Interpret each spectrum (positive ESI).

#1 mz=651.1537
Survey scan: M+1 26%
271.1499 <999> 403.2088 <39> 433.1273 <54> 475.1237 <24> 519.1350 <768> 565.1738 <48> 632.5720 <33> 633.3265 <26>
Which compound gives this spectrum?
Formula candidates: C23H32N4O16P+ (score 0.14, explains 86%). It comes off at 74.1 min. CE 35.

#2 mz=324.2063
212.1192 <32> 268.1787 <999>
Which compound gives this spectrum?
Ion formula probably C20H26N3O+. A better scan would help confirm this. It comes off at 74.7 min. CE 35.

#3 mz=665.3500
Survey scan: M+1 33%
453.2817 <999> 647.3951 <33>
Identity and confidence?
Formula candidates: C33H54NaO12+ (score 0.28, explains 64%). It comes off at 75.8 min. CE 35.

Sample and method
Listed for the study as a whole: Petroselinum crispum, blank sample
Mass spectrometer: LTQ-FT (Thermo Fisher Scientific)
This injection: treatment: cultivation shelf grown; tissue: shoot; organism: Petroselinum crispum; cultivar: Paramount
Dataset: LC-MS analysis of parsley
